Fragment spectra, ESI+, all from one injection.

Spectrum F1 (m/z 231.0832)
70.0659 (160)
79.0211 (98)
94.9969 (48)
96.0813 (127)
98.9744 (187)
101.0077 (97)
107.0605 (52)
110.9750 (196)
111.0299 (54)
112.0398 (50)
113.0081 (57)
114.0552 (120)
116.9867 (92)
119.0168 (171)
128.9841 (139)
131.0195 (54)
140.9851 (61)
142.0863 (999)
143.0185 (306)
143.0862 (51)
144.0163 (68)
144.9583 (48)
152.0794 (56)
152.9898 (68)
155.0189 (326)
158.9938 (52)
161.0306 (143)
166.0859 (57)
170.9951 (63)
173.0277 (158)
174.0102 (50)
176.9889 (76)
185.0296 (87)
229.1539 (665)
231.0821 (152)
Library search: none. Formula: undetermined. Small ions: 143.0862 C11H11+. Retention 0.3 min.

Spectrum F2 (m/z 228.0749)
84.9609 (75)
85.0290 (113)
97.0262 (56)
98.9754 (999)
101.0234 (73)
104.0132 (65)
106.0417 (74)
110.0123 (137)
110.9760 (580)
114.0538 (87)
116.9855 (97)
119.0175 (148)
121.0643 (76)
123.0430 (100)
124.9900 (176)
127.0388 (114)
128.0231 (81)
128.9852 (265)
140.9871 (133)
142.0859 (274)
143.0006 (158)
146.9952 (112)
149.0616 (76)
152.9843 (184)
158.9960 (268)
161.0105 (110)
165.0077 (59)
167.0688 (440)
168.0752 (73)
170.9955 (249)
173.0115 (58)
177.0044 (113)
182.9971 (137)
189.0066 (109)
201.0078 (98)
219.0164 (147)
Reads as calcium adduct ion (CaC5H18NO6+). Estimated probability 0.59. Retention 0.3 min.

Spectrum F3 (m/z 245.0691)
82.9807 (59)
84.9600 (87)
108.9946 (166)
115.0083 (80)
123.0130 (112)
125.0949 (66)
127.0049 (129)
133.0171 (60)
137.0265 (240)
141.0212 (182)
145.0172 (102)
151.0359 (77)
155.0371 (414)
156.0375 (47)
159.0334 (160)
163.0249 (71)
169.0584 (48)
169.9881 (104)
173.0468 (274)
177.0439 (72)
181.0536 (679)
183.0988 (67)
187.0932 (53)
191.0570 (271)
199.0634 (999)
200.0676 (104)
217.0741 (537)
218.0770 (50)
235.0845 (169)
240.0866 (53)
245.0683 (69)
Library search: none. Formula: undetermined. Precursor loses CO to 217.0741, CH2O2 to 199.0634, CH2O2 + H2O to 181.0536. Retention 1.2 min.

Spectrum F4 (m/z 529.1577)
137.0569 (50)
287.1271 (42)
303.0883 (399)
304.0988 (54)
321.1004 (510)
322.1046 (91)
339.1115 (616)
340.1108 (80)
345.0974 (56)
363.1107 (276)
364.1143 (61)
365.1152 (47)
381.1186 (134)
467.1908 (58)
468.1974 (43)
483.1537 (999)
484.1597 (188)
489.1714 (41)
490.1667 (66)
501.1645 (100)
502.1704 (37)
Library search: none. Candidate ion formulas, none certain: C29H25N2O8+ (score 0.10, explains 88%). Precursor loses CH2O2 to 483.1537. Retention 2.7 min.

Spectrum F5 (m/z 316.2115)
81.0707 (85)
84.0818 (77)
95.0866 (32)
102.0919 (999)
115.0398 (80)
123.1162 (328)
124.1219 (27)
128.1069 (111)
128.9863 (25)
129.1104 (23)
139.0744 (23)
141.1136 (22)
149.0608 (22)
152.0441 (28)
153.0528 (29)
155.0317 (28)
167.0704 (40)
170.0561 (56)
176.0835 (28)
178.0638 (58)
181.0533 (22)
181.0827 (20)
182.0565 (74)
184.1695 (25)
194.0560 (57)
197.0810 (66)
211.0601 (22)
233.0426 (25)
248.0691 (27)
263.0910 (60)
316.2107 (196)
Likely formula C16H29NO5 ([M+H]+, ion C16H30NO5+). Estimated probability 0.83. Retention 3.0 min.
Peak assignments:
81.0707: C6H9+
84.0818: C5H10N+
102.0919: C5H12NO+
115.0398: C5H7O3+
123.1162: C9H15+
128.1069: C7H14NO+
167.0704: C9H11O3+
316.2107: C16H30NO5+ (precursor)

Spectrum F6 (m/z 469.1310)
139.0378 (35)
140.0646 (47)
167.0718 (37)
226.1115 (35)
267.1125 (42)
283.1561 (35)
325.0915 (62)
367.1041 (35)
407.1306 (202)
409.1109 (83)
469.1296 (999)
Tentatively COc1cc(OC2OC(COC(=O)CC(C)(O)CC(=O)O)C(O)C(O)C2O)ccc1O or a related isomer (C19H26O12, [M+Na]+). Likely class: Saccharolipids. Estimated probability 0.59. Retention 3.1 min.
Structure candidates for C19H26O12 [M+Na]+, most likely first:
COc1cc(OC2OC(COC(=O)CC(C)(O)CC(=O)O)C(O)C(O)C2O)ccc1O, p=0.59
other, p=0.41
Peak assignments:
283.1561: C15H23O5+
367.1041: C17H19O9+
407.1306: C18H24NaO9+ (CH2O3 lost)
409.1109: C17H22NaO10+ (C2H4O2 lost)
469.1296: C19H26NaO12+ (precursor)

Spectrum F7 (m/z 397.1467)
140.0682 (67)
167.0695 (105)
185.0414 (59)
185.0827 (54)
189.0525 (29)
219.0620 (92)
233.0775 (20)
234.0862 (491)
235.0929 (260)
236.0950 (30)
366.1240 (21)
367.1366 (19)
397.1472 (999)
Tentatively Dihydrosyringin, COc1cc(CCCO)cc(OC)c1OC1OC(CO)C(O)C(O)C1O or a related isomer (C17H26O9, [M+Na]+). Likely class: Organooxygen compounds. Estimated probability 0.52. Retention 3.1 min.
Structure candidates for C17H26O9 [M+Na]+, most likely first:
Dihydrosyringin, COc1cc(CCCO)cc(OC)c1OC1OC(CO)C(O)C(O)C1O, p=0.52
other, p=0.48
Peak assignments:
167.0695: C9H11O3+
185.0414: C6H10NaO5+
189.0525: C9H10NaO3+
219.0620: C10H12NaO4+
234.0862: C11H15NaO4+•
235.0929: C11H16NaO4+
397.1472: C17H26NaO9+ (precursor)

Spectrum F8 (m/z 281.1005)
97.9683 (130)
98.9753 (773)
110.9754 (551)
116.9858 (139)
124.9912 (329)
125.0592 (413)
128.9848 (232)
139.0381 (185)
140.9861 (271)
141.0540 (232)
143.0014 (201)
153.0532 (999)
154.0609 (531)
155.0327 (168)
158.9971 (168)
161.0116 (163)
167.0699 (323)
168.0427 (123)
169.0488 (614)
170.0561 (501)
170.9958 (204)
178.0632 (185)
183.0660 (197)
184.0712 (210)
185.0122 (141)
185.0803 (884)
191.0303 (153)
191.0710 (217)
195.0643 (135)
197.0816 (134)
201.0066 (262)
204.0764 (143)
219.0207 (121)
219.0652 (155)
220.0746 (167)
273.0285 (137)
Likely formula C14H16O6 ([M+H]+, ion C14H17O6+). Retention 3.1 min.

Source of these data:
Species: Homo sapiens
Instrument: maXis
Study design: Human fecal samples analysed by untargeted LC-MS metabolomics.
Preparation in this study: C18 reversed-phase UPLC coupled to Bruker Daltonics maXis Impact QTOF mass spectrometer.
Material: feces
Method: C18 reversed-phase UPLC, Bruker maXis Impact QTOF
Dataset: ONR - Human- QTOF
Keywords: human, fecal
